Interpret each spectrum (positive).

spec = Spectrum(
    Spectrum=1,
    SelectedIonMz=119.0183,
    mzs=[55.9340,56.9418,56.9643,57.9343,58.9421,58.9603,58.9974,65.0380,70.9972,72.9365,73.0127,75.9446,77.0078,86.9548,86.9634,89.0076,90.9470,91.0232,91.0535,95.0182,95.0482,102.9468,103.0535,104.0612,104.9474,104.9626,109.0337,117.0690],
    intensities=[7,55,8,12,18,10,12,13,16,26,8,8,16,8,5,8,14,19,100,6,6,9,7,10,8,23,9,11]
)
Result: Precursor loses CO to 91.0232, C2H2O to 77.0078, C2H4O2 to 58.9974. RT = 14.0 min

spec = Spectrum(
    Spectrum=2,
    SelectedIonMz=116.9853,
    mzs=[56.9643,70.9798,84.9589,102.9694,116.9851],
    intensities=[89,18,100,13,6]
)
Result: Reads as inorganic or metal-containing ion. RT = 14.0 min

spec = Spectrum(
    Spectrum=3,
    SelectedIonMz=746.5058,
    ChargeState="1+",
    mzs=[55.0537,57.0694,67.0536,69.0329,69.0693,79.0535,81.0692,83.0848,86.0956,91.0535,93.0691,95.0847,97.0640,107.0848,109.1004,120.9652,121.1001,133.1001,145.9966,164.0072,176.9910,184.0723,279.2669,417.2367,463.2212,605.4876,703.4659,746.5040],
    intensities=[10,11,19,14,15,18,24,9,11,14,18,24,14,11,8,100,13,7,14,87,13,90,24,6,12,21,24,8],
    annotation=["C4H7+","C4H9+","C5H7+","C4H5O+","C5H9+","C6H7+","C6H9+","C6H11+","C5H12N+","C7H7+","C7H9+","C7H11+","C6H9O+","C8H11+","C8H13+","","C9H13+","C10H13+","C2H6NNaO3P+","C2H8NNaO4P+","C3H7NaO5P+","","C19H35O+","C21H38O6P+","","","","precursor"]
)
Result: Ion formula probably C41H74NNaO7P+. RT = 14.0 min

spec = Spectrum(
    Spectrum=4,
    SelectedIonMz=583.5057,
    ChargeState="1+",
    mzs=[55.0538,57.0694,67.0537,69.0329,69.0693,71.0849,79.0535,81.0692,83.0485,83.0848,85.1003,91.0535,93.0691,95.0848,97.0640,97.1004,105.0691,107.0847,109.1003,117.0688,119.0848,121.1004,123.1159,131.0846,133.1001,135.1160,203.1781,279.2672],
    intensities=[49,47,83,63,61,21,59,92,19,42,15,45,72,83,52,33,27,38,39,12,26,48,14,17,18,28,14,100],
    annotation=["C4H7+","C4H9+","C5H7+","C4H5O+","C5H9+","C5H11+","C6H7+","C6H9+","C5H7O+","C6H11+","C6H13+","C7H7+","C7H9+","C7H11+","C6H9O+","C7H13+","C8H9+","C8H11+","C8H13+","C9H9+","C9H11+","C9H13+","C9H15+","C10H11+","C10H13+","C10H15+","C15H23+","C19H35O+"]
)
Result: Ion formula probably C39H67O3+. This ion alone may not settle the call. RT = 14.0 min

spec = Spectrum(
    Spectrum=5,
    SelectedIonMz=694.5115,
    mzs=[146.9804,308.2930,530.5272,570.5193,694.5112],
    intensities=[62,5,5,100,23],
    annotation=["C2H5NaO4P+","C20H38NO+","C36H68NO+","C36H69NNaO2+","precursor"]
)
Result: Ion formula probably C38H74NNaO6P+. RT = 14.0 min.
Chance of each structure for C38H74NO6P [M+Na]+: 16% CCCCCCCCCCCCCC=CC(O)C(CO[P+]1([O-])OCCO1)NC(=O)CCCCCCCCCCCCCCCCC (in silico) | 84% none of these

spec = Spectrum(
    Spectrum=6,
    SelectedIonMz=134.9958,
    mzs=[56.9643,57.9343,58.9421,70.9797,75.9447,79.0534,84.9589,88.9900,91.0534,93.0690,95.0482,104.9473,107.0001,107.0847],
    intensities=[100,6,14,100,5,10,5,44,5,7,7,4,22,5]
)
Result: Reads as calcium adduct ion (CaC2H7O4+). RT = 14.0 min

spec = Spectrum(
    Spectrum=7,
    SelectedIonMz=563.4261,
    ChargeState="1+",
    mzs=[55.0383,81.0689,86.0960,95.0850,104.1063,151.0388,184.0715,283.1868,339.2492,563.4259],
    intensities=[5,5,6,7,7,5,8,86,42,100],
    annotation=["","C6H9+","","C7H11+","","C8H7O3+","","C14H28NaO4+","C18H36NaO4+","precursor"]
)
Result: Ion formula probably C32H60NaO6+. This ion alone may not settle the call. RT = 14.0 min

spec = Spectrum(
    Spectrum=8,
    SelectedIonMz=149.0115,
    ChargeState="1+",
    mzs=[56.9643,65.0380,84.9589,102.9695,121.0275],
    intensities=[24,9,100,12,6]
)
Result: Reads as calcium adduct ion (CaC3H9O4+). This scan alone may not settle the call. RT = 14.0 min

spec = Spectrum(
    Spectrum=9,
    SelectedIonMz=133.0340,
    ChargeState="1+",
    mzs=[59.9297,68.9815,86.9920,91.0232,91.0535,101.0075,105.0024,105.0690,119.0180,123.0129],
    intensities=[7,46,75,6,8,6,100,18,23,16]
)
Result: Reads as magnesium adduct ion (MgC3H9O4+). RT = 14.0 min

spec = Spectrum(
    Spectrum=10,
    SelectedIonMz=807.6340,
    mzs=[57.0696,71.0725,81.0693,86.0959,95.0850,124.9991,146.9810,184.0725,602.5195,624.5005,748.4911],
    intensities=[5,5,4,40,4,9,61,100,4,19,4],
    annotation=["C4H9+","","C6H9+","C5H12N+","C7H11+","C2H6O4P+","","C5H15NO4P+","","",""]
)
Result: A weak lead: SM 42:5;O2, C47H87N2O6P, [M+H]+. RT = 14.0 min

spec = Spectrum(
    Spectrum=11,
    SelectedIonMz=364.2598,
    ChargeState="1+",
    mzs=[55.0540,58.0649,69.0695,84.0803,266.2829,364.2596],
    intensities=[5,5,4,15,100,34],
    annotation=["C4H7+","C3H8N+","C5H9+","C5H10N+","C18H36N+ (H3PO4 lost)","precursor"]
)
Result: The ion is C18H39NO4P+. RT = 14.0 min

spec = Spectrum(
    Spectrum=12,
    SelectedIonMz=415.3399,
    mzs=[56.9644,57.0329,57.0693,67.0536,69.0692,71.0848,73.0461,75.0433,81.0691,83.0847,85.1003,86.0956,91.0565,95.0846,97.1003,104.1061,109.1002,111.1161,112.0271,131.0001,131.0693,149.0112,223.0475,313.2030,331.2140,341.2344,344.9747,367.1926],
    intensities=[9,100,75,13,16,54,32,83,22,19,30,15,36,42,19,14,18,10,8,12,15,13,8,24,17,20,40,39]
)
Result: By mass alone: 131.0693 C6H11O3+, 111.1161 C8H15+, 109.1002 C8H13+, 104.1061 C5H14NO+, 97.1003 C7H13+, 95.0846 C7H11+, 86.0956 C5H12N+, 85.1003 C6H13+, 83.0847 C6H11+, 81.0691 C6H9+, 75.0433 C3H7O2+, 71.0848 C5H11+, 69.0692 C5H9+, 67.0536 C5H7+, 57.0693 C4H9+, 57.0329 C3H5O+. RT = 14.0 min

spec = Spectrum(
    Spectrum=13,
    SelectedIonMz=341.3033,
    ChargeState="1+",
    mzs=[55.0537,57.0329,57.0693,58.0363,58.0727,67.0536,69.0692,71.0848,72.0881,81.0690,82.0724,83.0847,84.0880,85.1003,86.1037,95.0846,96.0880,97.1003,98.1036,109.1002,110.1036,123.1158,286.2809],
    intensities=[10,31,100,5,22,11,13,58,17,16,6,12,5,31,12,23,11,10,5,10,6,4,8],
    annotation=["C4H7+","C3H5O+","C4H9+","","","C5H7+","C5H9+","C5H11+","","C6H9+","","C6H11+","","C6H13+","","C7H11+","","C7H13+","","C8H13+","","C9H15+",""]
)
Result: Probably MG 18:0, C21H42O4, as [M+H-H2O]+. RT = 14.0 min

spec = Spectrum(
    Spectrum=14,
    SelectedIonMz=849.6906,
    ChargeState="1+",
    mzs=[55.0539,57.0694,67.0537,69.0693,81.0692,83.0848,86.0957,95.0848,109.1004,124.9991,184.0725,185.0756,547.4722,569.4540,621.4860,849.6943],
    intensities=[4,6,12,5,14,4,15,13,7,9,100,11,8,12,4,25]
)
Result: By mass alone: 109.1004 C8H13+, 95.0848 C7H11+, 86.0957 C5H12N+, 81.0692 C6H9+, 69.0693 C5H9+, 67.0537 C5H7+, 57.0694 C4H9+. RT = 14.0 min

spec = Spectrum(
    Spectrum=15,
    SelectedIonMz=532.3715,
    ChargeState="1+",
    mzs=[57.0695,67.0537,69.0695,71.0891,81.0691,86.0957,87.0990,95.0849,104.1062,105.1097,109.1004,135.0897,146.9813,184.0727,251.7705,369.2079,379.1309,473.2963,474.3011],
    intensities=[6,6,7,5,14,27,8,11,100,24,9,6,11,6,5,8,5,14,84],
    annotation=["C4H9+","C5H7+","C5H9+","","C6H9+","C5H12N+","","C7H11+","C5H14NO+","","C8H13+","","C2H5NaO4P+","","","","","C23H47NaO6P+ (C3H9N lost)",""]
)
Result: Probably LPC O-18:0, C26H56NO6P, as [M+Na]+. RT = 14.1 min

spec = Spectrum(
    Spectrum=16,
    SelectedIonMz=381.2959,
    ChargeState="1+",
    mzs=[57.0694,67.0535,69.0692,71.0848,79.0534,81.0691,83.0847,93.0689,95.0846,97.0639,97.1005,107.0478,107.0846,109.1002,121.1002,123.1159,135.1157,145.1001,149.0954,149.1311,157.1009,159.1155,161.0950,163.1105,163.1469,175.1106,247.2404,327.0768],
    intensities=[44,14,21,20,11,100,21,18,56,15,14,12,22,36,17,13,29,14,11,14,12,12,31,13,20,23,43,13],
    annotation=["C4H9+","C5H7+","C5H9+","C5H11+","C6H7+","C6H9+","C6H11+","C7H9+","C7H11+","C6H9O+","C7H13+","C7H7O+","C8H11+","C8H13+","C9H13+","C9H15+","C10H15+","C11H13+","C10H13O+","C11H17+","","C12H15+","","C11H15O+","C12H19+","","C18H31+",""]
)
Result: Probably MG 18:0, C21H42O4, as [M+Na]+. This ion alone may not settle the call. RT = 14.1 min

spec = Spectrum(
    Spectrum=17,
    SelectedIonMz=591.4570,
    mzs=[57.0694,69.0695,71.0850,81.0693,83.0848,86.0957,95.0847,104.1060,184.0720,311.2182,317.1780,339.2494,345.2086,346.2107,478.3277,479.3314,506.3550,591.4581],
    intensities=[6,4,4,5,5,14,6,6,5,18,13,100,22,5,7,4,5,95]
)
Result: By mass alone: 104.1060 C5H14NO+, 95.0847 C7H11+, 86.0957 C5H12N+, 81.0693 C6H9+, 57.0694 C4H9+. RT = 14.1 min

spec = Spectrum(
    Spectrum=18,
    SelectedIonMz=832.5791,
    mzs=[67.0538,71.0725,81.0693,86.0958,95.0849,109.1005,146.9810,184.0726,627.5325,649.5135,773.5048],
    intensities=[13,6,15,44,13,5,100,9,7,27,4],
    annotation=["C5H7+","","C6H9+","C5H12N+","C7H11+","C8H13+","C2H5NaO4P+","","","","C43H75NaO8P+ (C3H9N lost)"]
)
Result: Likely formula C46H84NO8P ([M+Na]+, ion C46H84NNaO8P+). Class: Glycerophospholipids. RT = 14.1 min

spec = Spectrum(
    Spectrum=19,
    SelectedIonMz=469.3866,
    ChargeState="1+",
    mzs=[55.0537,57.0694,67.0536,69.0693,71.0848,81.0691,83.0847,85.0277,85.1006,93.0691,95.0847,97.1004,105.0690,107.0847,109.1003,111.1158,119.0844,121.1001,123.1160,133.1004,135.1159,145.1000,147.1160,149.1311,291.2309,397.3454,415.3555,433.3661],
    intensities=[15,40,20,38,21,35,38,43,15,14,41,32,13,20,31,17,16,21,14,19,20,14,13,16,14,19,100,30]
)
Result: By mass alone: 149.1311 C11H17+, 147.1160 C11H15+, 145.1000 C11H13+, 135.1159 C10H15+, 133.1004 C10H13+, 123.1160 C9H15+, 121.1001 C9H13+, 119.0844 C9H11+, 111.1158 C8H15+, 109.1003 C8H13+, 107.0847 C8H11+, 105.0690 C8H9+, 97.1004 C7H13+, 95.0847 C7H11+, 93.0691 C7H9+, 85.1006 C6H13+, 85.0277 C4H5O2+, 83.0847 C6H11+, 81.0691 C6H9+, 71.0848 C5H11+, 69.0693 C5H9+, 67.0536 C5H7+, 57.0694 C4H9+, 55.0537 C4H7+. RT = 14.1 min

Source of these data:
Organism: Homo sapiens
Instrument: Orbitrap Fusion Lumos
This injection: group: suite 1 material B; method: C18 HSS T3, positive mode; material: plasma (NIST RM 8231 suite); extract: cold ethanol protein precipitation
Project: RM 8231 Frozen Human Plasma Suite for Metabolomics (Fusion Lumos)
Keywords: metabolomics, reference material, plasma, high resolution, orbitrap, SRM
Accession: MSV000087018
